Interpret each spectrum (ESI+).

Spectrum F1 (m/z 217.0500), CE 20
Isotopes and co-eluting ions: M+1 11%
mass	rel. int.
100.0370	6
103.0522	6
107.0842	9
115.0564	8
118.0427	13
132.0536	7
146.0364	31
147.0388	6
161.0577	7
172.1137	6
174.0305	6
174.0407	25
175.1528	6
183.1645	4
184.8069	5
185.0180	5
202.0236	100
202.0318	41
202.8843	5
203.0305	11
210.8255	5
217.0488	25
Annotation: C12H9O4+; most likely C12H8O4 as [M+H]+. No structure assigned. Much of the strong signal is not assigned to this ion. Elutes at 0.4 min.

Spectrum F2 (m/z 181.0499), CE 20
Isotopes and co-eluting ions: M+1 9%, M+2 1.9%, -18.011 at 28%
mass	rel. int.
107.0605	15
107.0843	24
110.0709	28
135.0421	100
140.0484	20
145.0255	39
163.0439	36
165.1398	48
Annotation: C9H9O4+; most likely C9H8O4 as [M+H]+. No structure assigned. Elutes at 0.4 min.

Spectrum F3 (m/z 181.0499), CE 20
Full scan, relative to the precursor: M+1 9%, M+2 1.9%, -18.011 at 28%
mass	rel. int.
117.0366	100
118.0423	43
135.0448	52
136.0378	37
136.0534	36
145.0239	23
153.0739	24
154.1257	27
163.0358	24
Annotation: The ion is C9H9O4+. Much of the strong signal is not assigned to this ion. Elutes at 0.4 min.

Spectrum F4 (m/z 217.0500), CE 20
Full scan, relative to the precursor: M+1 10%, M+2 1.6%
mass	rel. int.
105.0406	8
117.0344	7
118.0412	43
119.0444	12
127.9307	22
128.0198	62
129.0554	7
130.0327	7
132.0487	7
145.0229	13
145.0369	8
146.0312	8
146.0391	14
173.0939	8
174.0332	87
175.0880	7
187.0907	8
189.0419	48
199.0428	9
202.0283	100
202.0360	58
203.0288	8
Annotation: Ion formula probably C12H9O4+. Much of the strong signal is not assigned to this ion. Elutes at 0.4 min.

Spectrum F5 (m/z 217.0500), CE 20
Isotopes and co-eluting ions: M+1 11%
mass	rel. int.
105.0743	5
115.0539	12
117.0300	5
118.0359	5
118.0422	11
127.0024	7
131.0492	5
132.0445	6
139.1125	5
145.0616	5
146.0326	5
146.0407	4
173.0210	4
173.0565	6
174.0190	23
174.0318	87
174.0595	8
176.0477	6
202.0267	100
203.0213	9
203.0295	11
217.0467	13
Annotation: Tentatively Bergapten, COc1c2ccoc2cc2oc(=O)ccc12 or a related isomer (C12H8O4, [M+H]+). This scan alone may not settle the call. Elutes at 0.4 min.
Peak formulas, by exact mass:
  m/z 115.0539 C9H7+
  m/z 118.0422 C8H6O+•
  m/z 127.0024 C5H3O4+ (C7H6 lost)
  m/z 131.0492 C9H7O+ (C3H2O3 lost)
  m/z 174.0318 C10H6O3+•
  m/z 202.0267 C11H6O4+•
Structure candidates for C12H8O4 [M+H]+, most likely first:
  0.22 Bergapten, COc1c2ccoc2cc2oc(=O)ccc12
  0.10 Isobergaptene, COc1cc2occc2c2oc(=O)ccc12
  0.09 sphondin, COc1cc2ccc(=O)oc2c2ccoc12
  0.06 4-methoxyfuro[2,3-f]chromen-7-one, COc1cc2oc(=O)ccc2c2occc12
  0.04 methoxsalen, COc1c2occc2cc2ccc(=O)oc12
  0.49 none of these

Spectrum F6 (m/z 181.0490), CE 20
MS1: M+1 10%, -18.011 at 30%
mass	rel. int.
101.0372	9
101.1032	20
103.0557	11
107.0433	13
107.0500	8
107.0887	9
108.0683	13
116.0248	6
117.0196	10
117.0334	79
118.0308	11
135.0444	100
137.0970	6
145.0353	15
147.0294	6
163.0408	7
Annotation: C9H9O4+; most likely C9H8O4 as [M+H]+. No structure assigned. Elutes at 0.3 min.
Peak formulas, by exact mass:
  m/z 107.0500 C7H7O+ (C2H2O3 lost)
  m/z 117.0334 C8H5O+ (CH2O2 + H2O lost)
  m/z 135.0444 C8H7O2+ (CH2O2 lost)
Structure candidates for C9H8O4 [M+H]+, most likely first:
  0.29 Caffeic acid, O=C(O)C=Cc1ccc(O)c(O)c1
  0.71 none of these

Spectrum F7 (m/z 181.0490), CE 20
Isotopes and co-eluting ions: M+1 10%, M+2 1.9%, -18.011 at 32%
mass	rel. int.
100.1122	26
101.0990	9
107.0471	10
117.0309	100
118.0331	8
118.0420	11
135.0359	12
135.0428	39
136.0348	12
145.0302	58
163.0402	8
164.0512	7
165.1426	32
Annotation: C9H9O4+; most likely C9H8O4 as [M+H]+. No structure assigned. Much of the strong signal is not assigned to this ion. Elutes at 0.3 min.

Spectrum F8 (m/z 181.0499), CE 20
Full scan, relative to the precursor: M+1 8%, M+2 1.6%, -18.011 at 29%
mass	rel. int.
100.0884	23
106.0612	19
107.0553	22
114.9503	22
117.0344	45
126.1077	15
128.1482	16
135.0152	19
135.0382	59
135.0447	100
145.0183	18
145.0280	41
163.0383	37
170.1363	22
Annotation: C9H9O4+; most likely C9H8O4 as [M+H]+. No structure assigned. Much of the strong signal is not assigned to this ion. Elutes at 0.3 min.

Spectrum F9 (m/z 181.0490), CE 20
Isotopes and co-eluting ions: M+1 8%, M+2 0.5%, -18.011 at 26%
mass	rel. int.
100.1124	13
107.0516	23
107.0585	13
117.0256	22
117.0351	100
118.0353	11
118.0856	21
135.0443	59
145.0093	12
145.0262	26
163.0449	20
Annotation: The ion is C9H9O4+. This scan alone may not settle the call. Much of the strong signal is not assigned to this ion. Elutes at 0.2 min.

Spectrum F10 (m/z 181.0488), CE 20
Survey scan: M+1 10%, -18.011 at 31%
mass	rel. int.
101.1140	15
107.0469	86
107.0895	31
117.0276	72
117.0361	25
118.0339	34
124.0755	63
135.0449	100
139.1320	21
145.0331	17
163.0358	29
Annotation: C9H9O4+; most likely C9H8O4 as [M+H]+. No structure assigned. Much of the strong signal is not assigned to this ion. Elutes at 0.3 min.

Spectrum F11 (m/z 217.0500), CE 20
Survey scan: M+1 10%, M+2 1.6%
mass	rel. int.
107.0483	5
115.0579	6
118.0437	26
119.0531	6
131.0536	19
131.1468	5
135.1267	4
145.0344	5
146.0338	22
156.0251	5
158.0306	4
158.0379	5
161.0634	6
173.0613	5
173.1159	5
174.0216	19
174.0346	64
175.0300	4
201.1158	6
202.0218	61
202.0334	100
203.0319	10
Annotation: Ion formula probably C12H9O4+. Much of the strong signal is not assigned to this ion. Elutes at 0.4 min.

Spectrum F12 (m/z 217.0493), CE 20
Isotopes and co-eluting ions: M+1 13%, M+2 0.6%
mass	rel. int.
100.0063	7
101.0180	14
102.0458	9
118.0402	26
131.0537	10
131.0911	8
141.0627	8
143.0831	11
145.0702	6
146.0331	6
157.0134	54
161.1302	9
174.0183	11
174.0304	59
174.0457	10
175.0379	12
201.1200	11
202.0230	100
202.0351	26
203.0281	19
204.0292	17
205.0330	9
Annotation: The ion is C12H9O4+. Much of the strong signal is not assigned to this ion. Elutes at 0.4 min.

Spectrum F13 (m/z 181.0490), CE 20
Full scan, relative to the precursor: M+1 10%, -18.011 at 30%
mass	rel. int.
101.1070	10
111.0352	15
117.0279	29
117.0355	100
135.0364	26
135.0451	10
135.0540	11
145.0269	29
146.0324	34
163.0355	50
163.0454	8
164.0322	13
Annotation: C9H9O4+; most likely C9H8O4 as [M+H]+. No structure assigned. Much of the strong signal is not assigned to this ion. Elutes at 0.3 min.

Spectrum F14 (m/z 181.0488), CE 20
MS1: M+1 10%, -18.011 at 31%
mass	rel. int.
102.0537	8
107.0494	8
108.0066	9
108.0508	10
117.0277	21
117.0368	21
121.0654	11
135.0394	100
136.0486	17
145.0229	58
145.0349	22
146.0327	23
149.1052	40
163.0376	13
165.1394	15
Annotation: C9H9O4+; most likely C9H8O4 as [M+H]+. No structure assigned. Much of the strong signal is not assigned to this ion. Elutes at 0.3 min.

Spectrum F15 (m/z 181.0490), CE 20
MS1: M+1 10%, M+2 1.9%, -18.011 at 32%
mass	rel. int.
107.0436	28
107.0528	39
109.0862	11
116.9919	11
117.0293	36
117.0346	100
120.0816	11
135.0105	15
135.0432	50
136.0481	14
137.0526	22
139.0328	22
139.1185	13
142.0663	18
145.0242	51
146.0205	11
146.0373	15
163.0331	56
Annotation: Mass differences fit CH2O2 to 135.0432, CH2O2 + H2O to 117.0346. Elutes at 0.3 min.

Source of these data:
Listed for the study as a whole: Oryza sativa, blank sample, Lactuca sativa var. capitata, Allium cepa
MS platform: Waters Xevo G2 Q-Tof
Sample metadata: organism: Benincasa hispida; tissue: leaf, stem; cultivar: Hime tougan; growth med: soil (promix and vermiculite)
Project: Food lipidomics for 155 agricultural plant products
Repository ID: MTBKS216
